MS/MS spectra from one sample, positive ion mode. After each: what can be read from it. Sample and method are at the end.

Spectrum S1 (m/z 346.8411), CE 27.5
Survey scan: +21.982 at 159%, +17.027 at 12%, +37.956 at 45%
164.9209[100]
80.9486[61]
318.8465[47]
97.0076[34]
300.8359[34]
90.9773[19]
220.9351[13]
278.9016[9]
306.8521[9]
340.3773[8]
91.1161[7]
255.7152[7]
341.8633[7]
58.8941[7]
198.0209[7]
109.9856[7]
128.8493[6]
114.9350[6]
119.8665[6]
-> Likely inorganic or metal-containing ion. RT 2041 s.

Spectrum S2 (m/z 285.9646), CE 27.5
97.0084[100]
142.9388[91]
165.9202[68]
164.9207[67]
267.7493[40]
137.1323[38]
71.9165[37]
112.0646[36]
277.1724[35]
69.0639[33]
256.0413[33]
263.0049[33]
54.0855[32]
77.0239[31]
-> Likely inorganic or metal-containing ion. A better scan would help confirm this. The spectrum may be mixed. RT 2041 s.

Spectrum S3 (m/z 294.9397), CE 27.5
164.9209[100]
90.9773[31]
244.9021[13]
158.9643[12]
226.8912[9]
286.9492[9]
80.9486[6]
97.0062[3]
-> Likely inorganic or metal-containing ion. A better scan would help confirm this. The spectrum may be mixed. RT 2041 s.

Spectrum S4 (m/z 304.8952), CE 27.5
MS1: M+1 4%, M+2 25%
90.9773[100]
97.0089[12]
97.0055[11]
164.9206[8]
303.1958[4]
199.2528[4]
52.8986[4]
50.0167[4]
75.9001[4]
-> Likely inorganic or metal-containing ion. A better scan would help confirm this. RT 2043 s.

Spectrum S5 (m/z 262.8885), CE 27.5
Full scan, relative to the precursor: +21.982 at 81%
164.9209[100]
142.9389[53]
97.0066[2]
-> Likely inorganic or metal-containing ion. RT 2045 s.

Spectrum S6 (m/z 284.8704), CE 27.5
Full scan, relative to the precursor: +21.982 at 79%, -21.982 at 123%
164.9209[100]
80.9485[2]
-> Likely inorganic or metal-containing ion. RT 2045 s.

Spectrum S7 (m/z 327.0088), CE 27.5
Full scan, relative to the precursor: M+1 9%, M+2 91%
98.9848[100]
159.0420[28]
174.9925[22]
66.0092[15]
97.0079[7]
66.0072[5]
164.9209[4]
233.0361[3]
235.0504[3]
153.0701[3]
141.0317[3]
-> Best ion formula, uncertain: C9H19Cl3O4P+. RT 2045 s.

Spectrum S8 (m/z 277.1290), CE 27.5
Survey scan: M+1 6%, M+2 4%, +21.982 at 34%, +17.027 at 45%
157.0500[100] (C7H9O4+)
97.0068[14]
129.0188[7] (C5H5O4+)
133.0495[7] (C5H9O4+)
149.0235[6] (C8H5O3+)
89.0603[5] (C4H9O2+)
59.8985[5]
126.8582[5]
84.9939[4]
75.0431[4]
240.7897[4]
108.0522[4]
82.0413[4]
-> Likely Triethyl citrate, CCOC(=O)CC(O)(CC(=O)OCC)C(=O)OCC (C12H20O7, [M+H]+). RT 2047 s.
Candidates for C12H20O7 [M+H]+, with the chance of each: Triethyl citrate, CCOC(=O)CC(O)(CC(=O)OCC)C(=O)OCC 0.83; other 0.17

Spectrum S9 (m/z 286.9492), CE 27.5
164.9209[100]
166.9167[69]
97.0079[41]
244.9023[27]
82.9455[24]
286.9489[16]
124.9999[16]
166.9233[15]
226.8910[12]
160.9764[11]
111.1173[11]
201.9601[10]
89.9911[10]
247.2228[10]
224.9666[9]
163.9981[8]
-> Likely inorganic or metal-containing ion. The spectrum may be mixed. RT 2049 s.

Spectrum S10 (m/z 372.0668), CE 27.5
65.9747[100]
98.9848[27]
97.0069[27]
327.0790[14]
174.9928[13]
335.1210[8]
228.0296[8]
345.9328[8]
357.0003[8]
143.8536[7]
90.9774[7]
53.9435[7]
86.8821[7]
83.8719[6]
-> No formula scored well. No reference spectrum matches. The spectrum may be mixed. RT 2051 s.

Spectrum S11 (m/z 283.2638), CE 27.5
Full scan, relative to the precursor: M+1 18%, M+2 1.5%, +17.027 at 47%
283.2636[100] (C18H35O2+ (precursor))
95.0862[53] (C7H11+)
81.0706[45] (C6H9+)
89.0604[41]
109.1017[35] (C8H13+)
69.0707[29] (C5H9+)
83.0862[28] (C6H11+)
135.1173[21] (C10H15+)
97.0058[19]
123.1174[18] (C9H15+)
164.9209[16]
97.0089[16]
97.1017[15] (C7H13+)
71.0500[15] (C4H7O+)
57.0708[14] (C4H9+)
133.0863[14]
247.2427[12] (C18H31+)
163.1484[12]
99.0808[9] (C6H11O+)
50.0010[9]
63.0346[8]
143.9626[8]
-> Likely formula C18H34O2 ([M+H]+, ion C18H35O2+). RT 2051 s.

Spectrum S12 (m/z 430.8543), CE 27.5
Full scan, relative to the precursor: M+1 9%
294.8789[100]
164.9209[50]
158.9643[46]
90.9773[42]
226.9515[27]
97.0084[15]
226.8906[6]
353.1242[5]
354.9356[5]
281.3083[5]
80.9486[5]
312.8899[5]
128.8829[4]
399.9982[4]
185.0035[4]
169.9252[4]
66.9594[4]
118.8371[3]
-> Likely inorganic or metal-containing ion. RT 2051 s.

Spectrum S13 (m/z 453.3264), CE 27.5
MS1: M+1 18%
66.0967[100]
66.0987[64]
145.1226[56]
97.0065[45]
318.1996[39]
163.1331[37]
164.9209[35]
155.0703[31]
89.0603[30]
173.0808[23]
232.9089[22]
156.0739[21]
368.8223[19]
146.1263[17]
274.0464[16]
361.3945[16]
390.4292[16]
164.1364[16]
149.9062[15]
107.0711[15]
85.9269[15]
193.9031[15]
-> Ion formula C22H46NO8+; adduct and structure open. What was isolated is the M+1 isotope of that ion. RT 2052 s.

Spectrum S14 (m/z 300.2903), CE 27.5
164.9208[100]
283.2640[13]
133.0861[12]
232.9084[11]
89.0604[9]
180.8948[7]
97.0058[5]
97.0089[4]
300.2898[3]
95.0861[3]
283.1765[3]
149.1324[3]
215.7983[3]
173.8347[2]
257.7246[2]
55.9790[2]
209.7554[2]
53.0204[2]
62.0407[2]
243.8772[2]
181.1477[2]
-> Best ion formula, uncertain: C18H38NO2+. Much of the strong signal is not assigned to this ion. The spectrum may be mixed. RT 2052 s.

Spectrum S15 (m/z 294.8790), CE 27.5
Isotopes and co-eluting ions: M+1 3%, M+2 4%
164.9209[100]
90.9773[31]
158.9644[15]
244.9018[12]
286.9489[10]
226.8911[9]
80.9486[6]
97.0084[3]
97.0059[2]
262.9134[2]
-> Likely inorganic or metal-containing ion. RT 2053 s.

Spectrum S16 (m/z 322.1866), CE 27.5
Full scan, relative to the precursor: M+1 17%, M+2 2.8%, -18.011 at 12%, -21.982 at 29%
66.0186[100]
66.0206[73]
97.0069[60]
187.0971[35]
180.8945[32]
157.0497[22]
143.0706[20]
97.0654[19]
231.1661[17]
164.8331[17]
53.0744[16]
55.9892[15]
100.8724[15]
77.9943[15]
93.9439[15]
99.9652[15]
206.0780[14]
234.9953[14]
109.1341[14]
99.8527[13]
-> Low-mass fragments fit 143.0706 C7H11O3+, 97.0654 C6H9O+. No formula scored well. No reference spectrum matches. RT 2053 s.

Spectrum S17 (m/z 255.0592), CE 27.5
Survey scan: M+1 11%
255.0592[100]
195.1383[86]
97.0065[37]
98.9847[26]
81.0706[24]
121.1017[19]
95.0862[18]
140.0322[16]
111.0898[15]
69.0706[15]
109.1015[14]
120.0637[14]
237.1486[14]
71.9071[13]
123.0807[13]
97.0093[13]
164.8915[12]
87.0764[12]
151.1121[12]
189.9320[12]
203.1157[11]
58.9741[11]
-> No formula scored well. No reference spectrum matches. RT 2054 s.

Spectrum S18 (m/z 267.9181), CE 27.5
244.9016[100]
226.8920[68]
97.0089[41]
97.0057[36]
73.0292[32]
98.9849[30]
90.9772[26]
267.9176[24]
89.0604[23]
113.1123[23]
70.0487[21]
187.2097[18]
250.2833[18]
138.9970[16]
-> Likely inorganic or metal-containing ion. The spectrum may be mixed. RT 2054 s.

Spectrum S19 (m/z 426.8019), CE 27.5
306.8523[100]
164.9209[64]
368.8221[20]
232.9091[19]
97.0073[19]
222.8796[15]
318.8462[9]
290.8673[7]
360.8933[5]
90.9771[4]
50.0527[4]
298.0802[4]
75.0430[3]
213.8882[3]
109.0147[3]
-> Likely inorganic or metal-containing ion. The spectrum may be mixed. RT 2054 s.

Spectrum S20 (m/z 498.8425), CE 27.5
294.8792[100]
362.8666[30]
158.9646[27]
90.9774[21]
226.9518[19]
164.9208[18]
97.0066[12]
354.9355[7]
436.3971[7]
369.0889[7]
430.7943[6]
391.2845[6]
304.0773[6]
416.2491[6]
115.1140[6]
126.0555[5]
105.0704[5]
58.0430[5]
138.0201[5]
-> Likely inorganic or metal-containing ion. RT 2054 s.

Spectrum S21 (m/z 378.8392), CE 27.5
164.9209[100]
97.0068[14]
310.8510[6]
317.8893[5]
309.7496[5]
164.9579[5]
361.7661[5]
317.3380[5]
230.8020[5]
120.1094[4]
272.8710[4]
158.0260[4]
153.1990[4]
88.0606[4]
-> Likely inorganic or metal-containing ion. A better scan would help confirm this. RT 2055 s.

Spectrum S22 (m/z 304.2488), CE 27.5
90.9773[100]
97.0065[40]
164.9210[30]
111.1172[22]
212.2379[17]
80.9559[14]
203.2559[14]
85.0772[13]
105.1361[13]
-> Best ion formula, uncertain: C16H34NO4+. This spectrum alone may not be enough to confirm it. Much of the strong signal is not assigned to this ion. The spectrum may be mixed. RT 2055 s.

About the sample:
Sample origin: Homo sapiens
MS platform: Thermo Q Exactive Orbitrap
Time: day 0
Treatment: adipogenic differentiation cocktail
Extract: hexane phase
Method: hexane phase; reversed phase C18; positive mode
Strain: TERT-hWA
Material: Adipocyte spheroids
Title: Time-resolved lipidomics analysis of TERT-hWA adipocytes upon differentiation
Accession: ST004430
